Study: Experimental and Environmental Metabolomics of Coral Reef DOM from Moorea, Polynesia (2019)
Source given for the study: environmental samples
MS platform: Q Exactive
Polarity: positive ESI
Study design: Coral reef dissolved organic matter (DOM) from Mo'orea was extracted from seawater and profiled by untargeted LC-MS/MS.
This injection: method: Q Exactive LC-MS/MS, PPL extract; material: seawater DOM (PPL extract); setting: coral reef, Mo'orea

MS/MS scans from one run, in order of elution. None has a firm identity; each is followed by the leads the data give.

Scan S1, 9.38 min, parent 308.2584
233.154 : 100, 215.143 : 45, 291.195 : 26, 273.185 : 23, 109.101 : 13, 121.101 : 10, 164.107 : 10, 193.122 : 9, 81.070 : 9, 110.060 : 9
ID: Likely formula C19H30O2 ([M+NH4]+, ion C19H34NO2+). Much of the strong signal is not assigned to this ion.

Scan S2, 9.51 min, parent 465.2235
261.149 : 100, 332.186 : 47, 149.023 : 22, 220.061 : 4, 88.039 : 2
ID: Candidate ion formulas, none certain: C23H33N2O8+ 0.74. Under C23H33N2O8+: fragments: 332.186 C19H26NO4+, 261.149 C16H21O3+, 220.061 C11H10NO4+, 149.023 C8H5O3+.

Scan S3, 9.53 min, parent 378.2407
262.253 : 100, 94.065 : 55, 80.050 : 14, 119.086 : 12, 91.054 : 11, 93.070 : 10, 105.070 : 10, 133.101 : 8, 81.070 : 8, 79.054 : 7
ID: Ion formula C18H37NO5P+; adduct and structure open. Much of the strong signal is not assigned to this ion.

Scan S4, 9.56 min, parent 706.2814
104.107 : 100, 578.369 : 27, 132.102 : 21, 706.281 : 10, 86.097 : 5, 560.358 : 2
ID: By mass alone: 132.102 C6H14NO2+, 104.107 C5H14NO+. Commonly read as 104.107 (choline), though other structures fit.

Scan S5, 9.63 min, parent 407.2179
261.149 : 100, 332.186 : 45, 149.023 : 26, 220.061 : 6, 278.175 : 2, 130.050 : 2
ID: Likely formula C21H30N2O6 ([M+H]+, ion C21H31N2O6+). Confidence 0.78.
Fragment ions: 332.186 = C19H26NO4+ (loss of C2H5NO2); 261.149 = C16H21O3+; 220.061 = C11H10NO4+; 149.023 = C8H5O3+

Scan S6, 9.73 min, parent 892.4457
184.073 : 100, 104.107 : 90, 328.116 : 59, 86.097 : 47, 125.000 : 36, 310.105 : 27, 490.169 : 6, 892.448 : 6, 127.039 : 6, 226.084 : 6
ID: By mass alone: 127.039 C6H7O3+, 104.107 C5H14NO+, 86.097 C5H12N+. Commonly read as 104.107 (choline), though other structures fit.

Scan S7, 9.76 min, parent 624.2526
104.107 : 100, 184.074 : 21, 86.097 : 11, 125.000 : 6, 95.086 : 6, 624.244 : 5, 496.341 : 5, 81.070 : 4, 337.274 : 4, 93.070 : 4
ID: By mass alone: 104.107 C5H14NO+, 95.086 C7H11+, 86.097 C5H12N+. Commonly read as 104.107 (choline), though other structures fit. Candidate ion formulas, none certain: C30H39N3NaO10+ 0.15.

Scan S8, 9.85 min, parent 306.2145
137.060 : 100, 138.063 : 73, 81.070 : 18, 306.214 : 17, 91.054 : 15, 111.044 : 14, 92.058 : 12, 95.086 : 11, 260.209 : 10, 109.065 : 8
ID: Neutral losses: CH2O2 to 260.209. By mass alone: 111.044 C6H7O2+, 109.065 C7H9O+, 95.086 C7H11+, 91.054 C7H7+, 81.070 C6H9+. Commonly read as 91.054 (benzyl or tropylium), though other structures fit.

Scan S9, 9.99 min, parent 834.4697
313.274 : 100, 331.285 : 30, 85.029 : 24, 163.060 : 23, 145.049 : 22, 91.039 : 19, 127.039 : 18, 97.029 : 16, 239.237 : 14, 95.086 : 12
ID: Likely formula C37H68O19 ([M+NH4]+, ion C37H72NO19+). Likely class: Glycerolipids. Confidence 0.87.
Fragment ions: 331.285 = C19H39O4+; 313.274 = C19H37O3+; 239.237 = C16H31O+; 163.060 = C6H11O5+; 145.049 = C6H9O4+; 127.039 = C6H7O3+; 97.029 = C5H5O2+; 95.086 = C7H11+; 91.039 = C3H7O3+; 85.029 = C4H5O2+

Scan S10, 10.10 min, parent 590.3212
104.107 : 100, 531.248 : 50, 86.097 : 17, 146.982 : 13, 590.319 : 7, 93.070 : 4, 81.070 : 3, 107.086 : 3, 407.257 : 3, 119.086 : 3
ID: Tentatively the lipid LPC 22:6 (C30H50NO7P, [M+Na]+). Confidence 0.67.
Fragment ions: 590.319 = C30H50NNaO7P+ precursor; 531.248 = C27H41NaO7P+ (loss of C3H9N); 146.982 = C2H5NaO4P+; 104.107 = C5H14NO+; 86.097 = C5H12N+

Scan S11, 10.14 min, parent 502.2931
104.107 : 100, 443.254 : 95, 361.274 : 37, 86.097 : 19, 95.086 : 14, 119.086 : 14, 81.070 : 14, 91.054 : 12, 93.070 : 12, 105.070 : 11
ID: Tentatively the lipid LPE 20:4 (C25H44NO7P, [M+H]+). Confidence 0.67.
Fragment ions: 361.274 = C23H37O3+; 119.086 = C9H11+; 105.070 = C8H9+; 104.107 = C5H14NO+; 95.086 = C7H11+; 93.070 = C7H9+; 91.054 = C7H7+; 86.097 = C5H12N+; 81.070 = C6H9+

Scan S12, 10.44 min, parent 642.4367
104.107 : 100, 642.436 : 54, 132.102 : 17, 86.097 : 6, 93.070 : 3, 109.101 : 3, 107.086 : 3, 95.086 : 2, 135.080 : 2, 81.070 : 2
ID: Ion formula probably C38H60NO7+. Confidence 0.70.
Fragment ions: 642.436 = C38H60NO7+ precursor; 132.102 = C6H14NO2+; 104.107 = C5H14NO+; 86.097 = C5H12N+
Chance of each structure for C38H59NO7 [M+H]+: CCC=CCC=CCC=CCC=CCC=CCC=CCC=CCC=CCCC(=O)OCC(O)COC(OCC[N+](C)(C)C)C(=O)[O-] (in silico), p=0.14; other, p=0.86

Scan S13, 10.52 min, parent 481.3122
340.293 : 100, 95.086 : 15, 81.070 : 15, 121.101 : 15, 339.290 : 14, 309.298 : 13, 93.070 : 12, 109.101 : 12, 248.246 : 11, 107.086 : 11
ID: Ion formula C23H47NO7P+; adduct and structure open. The selected precursor is its M+1 isotope peak.

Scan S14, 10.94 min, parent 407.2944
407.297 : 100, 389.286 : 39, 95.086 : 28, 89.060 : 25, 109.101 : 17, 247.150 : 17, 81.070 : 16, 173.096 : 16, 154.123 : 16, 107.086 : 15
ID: By mass alone: 154.123 C9H16NO+, 109.101 C8H13+, 107.086 C8H11+, 95.086 C7H11+, 89.060 C4H9O2+, 81.070 C6H9+. Commonly read as 89.060 (polyethylene glycol unit), though other structures fit.

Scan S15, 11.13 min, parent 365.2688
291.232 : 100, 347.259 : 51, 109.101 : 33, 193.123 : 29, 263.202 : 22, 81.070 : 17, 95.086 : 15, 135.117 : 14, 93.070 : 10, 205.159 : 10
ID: Likely formula C22H36O4 ([M+H]+, ion C22H37O4+). Confidence 0.71.
Fragment ions: 347.259 = C22H35O3+ (loss of H2O); 291.232 = C19H31O2+ (loss of C3H6O2); 263.202 = C17H27O2+; 205.159 = C14H21O+; 193.123 = C12H17O2+; 135.117 = C10H15+; 109.101 = C8H13+; 95.086 = C7H11+; 93.070 = C7H9+; 81.070 = C6H9+

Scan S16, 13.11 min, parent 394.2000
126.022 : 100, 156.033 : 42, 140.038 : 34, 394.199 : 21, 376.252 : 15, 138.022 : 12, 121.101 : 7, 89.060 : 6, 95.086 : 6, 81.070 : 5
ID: By mass alone: 121.101 C9H13+, 95.086 C7H11+, 89.060 C4H9O2+.
